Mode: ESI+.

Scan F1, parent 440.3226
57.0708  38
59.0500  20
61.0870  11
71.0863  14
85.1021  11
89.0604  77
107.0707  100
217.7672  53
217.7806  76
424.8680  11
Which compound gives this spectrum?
Fragments with one fitting formula: 107.0707 C4H11O3+, 89.0604 C4H9O2+, 85.1021 C6H13+, 71.0863 C5H11+. Possible markers: 89.0604 (polyethylene glycol unit). No confident formula. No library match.

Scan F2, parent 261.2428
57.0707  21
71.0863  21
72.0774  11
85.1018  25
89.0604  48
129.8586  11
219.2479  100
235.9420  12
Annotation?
Best ion formula, uncertain: C15H33O3+.

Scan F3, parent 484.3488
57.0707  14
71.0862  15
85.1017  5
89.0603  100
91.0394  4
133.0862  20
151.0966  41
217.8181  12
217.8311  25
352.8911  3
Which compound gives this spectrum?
Fragments with one fitting formula: 89.0603 C4H9O2+, 85.1017 C6H13+, 71.0862 C5H11+, 57.0707 C4H9+. Possible markers: 89.0603 (polyethylene glycol unit). No confident formula. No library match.

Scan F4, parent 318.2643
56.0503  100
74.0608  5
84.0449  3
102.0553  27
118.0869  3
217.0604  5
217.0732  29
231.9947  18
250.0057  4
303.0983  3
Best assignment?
Fragments with one fitting formula: 102.0553 C4H8NO2+, 74.0608 C3H8NO+, 56.0503 C3H6N+. Ranked ion formulas (unconfirmed): C17H36NO4+ 0.61. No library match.

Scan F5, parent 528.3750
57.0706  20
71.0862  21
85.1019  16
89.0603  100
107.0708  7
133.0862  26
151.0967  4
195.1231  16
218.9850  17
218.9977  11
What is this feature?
Fragments with one fitting formula: 133.0862 C6H13O3+, 107.0708 C4H11O3+, 89.0603 C4H9O2+, 85.1019 C6H13+, 71.0862 C5H11+, 57.0706 C4H9+. Possible markers: 133.0862 (polyethylene glycol unit), 89.0603 (polyethylene glycol unit). No confident formula. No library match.

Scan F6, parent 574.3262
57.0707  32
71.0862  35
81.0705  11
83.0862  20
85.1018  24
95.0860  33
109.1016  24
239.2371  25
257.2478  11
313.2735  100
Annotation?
The ion is C25H52NO11S+. (p = 0.98).
Peak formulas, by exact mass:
- 109.1016: C8H13+
- 95.0860: C7H11+
- 85.1018: C6H13+
- 83.0862: C6H11+
- 81.0705: C6H9+
- 71.0862: C5H11+
- 57.0707: C4H9+

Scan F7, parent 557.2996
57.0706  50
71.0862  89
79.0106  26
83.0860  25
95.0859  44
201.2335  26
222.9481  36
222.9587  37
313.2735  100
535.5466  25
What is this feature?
The ion is C25H49O11S+. This ion alone may not settle the call.

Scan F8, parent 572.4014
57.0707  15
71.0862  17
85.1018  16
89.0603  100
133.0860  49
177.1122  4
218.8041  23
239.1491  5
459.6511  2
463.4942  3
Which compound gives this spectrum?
Fragments with one fitting formula: 89.0603 C4H9O2+, 85.1018 C6H13+, 71.0862 C5H11+, 57.0707 C4H9+. Possible markers: 89.0603 (polyethylene glycol unit). No confident formula. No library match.

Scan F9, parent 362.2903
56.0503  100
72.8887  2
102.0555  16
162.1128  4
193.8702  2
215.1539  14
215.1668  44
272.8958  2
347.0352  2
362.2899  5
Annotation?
Fragments with one fitting formula: 102.0555 C4H8NO2+, 56.0503 C3H6N+. No confident formula. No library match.

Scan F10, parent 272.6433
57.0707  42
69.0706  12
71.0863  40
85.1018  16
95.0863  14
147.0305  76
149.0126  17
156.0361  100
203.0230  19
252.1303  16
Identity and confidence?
Fragments with one fitting formula: 71.0863 C5H11+, 69.0706 C5H9+. No confident formula. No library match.

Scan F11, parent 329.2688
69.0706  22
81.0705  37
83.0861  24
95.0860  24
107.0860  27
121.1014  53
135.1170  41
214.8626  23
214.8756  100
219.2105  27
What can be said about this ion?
The ion is C19H37O4+. (p = 1.00).
Peak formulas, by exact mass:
- 107.0860: C8H11+
- 95.0860: C7H11+
- 83.0861: C6H11+
- 81.0705: C6H9+
- 69.0706: C5H9+

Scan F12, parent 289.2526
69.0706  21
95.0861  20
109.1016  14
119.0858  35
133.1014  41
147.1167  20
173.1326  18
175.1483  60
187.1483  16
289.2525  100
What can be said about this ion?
Fragments with one fitting formula: 119.0858 C9H11+, 109.1016 C8H13+, 95.0861 C7H11+, 69.0706 C5H9+. No confident formula. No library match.

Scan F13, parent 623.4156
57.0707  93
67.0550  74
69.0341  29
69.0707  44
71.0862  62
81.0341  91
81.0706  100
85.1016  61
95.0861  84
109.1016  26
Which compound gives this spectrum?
Best ion formula, uncertain: C35H59O9+. (p = 0.81).
Peak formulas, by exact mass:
- 109.1016: C8H13+
- 95.0861: C7H11+
- 85.1016: C6H13+
- 81.0706: C6H9+
- 81.0341: C5H5O+
- 71.0862: C5H11+
- 69.0707: C5H9+
- 69.0341: C4H5O+
- 67.0550: C5H7+
- 57.0707: C4H9+

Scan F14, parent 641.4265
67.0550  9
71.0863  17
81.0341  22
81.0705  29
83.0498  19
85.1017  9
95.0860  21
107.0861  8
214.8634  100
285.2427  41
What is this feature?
Best ion formula, uncertain: C35H61O10+. This ion alone may not settle the call.

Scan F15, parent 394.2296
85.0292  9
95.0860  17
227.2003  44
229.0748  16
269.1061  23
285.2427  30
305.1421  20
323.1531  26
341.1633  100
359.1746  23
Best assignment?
Fragments with one fitting formula: 95.0860 C7H11+, 85.0292 C4H5O2+. No confident formula. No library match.

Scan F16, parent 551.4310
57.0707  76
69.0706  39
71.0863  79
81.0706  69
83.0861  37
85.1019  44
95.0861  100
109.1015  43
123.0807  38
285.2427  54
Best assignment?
Best ion formula, uncertain: C33H59O6+.
Peak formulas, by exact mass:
- 123.0807: C8H11O+
- 109.1015: C8H13+
- 95.0861: C7H11+
- 85.1019: C6H13+
- 83.0861: C6H11+
- 81.0706: C6H9+
- 71.0863: C5H11+
- 69.0706: C5H9+
- 57.0707: C4H9+

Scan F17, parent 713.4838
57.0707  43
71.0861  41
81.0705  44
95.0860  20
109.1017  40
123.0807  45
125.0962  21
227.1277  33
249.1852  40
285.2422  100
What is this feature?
Fragments with one fitting formula: 123.0807 C8H11O+, 109.1017 C8H13+, 95.0860 C7H11+, 81.0705 C6H9+, 71.0861 C5H11+, 57.0707 C4H9+. No confident formula. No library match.

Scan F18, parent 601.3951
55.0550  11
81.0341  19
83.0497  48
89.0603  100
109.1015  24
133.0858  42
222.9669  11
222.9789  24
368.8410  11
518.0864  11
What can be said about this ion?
Best ion formula, uncertain: C32H57O10+. (p = 0.61).
Peak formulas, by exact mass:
- 133.0858: C6H13O3+
- 109.1015: C8H13+
- 89.0603: C4H9O2+
- 83.0497: C5H7O+
- 81.0341: C5H5O+
- 55.0550: C4H7+

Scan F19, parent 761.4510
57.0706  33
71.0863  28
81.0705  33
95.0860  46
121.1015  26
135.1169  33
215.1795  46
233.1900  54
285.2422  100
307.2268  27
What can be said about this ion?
Fragments with one fitting formula: 95.0860 C7H11+, 81.0705 C6H9+, 71.0863 C5H11+, 57.0706 C4H9+. No confident formula. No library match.

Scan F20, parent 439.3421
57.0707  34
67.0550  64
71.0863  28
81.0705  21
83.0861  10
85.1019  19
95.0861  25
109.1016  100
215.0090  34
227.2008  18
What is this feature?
Best ion formula, uncertain: C26H47O5+. (p = 0.59).
Peak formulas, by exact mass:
- 227.2008: C14H27O2+
- 109.1016: C8H13+
- 95.0861: C7H11+
- 85.1019: C6H13+
- 83.0861: C6H11+
- 81.0705: C6H9+
- 71.0863: C5H11+
- 67.0550: C5H7+
- 57.0707: C4H9+

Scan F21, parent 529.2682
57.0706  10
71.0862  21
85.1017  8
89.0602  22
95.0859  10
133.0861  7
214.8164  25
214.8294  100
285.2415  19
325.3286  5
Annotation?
Best ion formula, uncertain: C23H45O11S+. This ion alone may not settle the call. Much of the strong signal is not assigned to this ion.

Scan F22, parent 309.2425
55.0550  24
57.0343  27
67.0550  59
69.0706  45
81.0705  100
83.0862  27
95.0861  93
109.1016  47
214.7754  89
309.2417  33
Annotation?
A weak lead: MG 16:2, C19H34O4, [M+H-H2O]+. (p = 0.57).
Peak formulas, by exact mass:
- 309.2417: C19H33O3+ (precursor)
- 109.1016: C8H13+
- 95.0861: C7H11+
- 83.0862: C6H11+
- 81.0705: C6H9+
- 69.0706: C5H9+
- 67.0550: C5H7+
- 57.0343: C3H5O+
- 55.0550: C4H7+

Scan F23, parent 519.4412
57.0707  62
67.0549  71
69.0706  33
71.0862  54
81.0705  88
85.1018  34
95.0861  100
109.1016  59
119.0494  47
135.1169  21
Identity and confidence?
Best ion formula, uncertain: C33H59O4+.
Peak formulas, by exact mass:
- 119.0494: C8H7O+
- 109.1016: C8H13+
- 95.0861: C7H11+
- 85.1018: C6H13+
- 81.0705: C6H9+
- 71.0862: C5H11+
- 69.0706: C5H9+
- 67.0549: C5H7+
- 57.0707: C4H9+

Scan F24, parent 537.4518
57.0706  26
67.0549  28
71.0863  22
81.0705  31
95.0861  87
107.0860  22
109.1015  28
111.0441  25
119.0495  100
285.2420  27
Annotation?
Best ion formula, uncertain: C33H61O5+. This ion alone may not settle the call. (p = 0.71).
Peak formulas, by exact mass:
- 119.0495: C8H7O+
- 111.0441: C6H7O2+
- 109.1015: C8H13+
- 107.0860: C8H11+
- 95.0861: C7H11+
- 81.0705: C6H9+
- 71.0863: C5H11+
- 67.0549: C5H7+
- 57.0706: C4H9+

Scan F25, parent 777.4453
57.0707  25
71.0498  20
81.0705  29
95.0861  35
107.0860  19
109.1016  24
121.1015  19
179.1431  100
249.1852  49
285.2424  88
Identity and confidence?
Fragments with one fitting formula: 109.1016 C8H13+, 107.0860 C8H11+, 95.0861 C7H11+, 81.0705 C6H9+, 71.0498 C4H7O+, 57.0707 C4H9+. No confident formula. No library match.

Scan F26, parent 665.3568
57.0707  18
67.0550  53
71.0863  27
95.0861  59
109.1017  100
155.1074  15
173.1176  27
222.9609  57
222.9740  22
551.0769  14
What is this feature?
Fragments with one fitting formula: 155.1074 C9H15O2+, 109.1017 C8H13+, 95.0861 C7H11+, 71.0863 C5H11+, 67.0550 C5H7+. No confident formula. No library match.

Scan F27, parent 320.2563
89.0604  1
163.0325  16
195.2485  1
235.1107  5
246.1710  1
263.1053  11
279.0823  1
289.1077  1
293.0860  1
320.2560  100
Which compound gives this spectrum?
The ion is C18H35NNaO2+. This ion alone may not settle the call.

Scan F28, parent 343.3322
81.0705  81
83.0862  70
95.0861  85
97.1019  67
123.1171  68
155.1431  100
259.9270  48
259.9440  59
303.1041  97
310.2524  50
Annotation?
Best ion formula, uncertain: C20H43N2O2+. (p = 0.76).
Peak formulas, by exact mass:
- 155.1431: C10H19O+ (C10H24N2O lost)
- 97.1019: C7H13+
- 95.0861: C7H11+
- 83.0862: C6H11+
- 81.0705: C6H9+

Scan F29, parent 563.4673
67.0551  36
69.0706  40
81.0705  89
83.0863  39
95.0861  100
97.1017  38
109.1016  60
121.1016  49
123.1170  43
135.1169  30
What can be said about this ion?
Best ion formula, uncertain: C35H63O5+. (p = 0.79).
Peak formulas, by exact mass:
- 109.1016: C8H13+
- 97.1017: C7H13+
- 95.0861: C7H11+
- 83.0863: C6H11+
- 81.0705: C6H9+
- 69.0706: C5H9+
- 67.0551: C5H7+

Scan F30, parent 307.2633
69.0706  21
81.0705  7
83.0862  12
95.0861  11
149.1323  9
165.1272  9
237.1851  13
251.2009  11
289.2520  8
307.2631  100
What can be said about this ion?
C20H35O2+; most likely C20H34O2 as [M+H]+. No structure assigned. (p = 0.85).
Peak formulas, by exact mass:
- 307.2631: C20H35O2+ (precursor)
- 149.1323: C11H17+ (C9H18O2 lost)
- 95.0861: C7H11+
- 83.0862: C6H11+
- 81.0705: C6H9+
- 69.0706: C5H9+
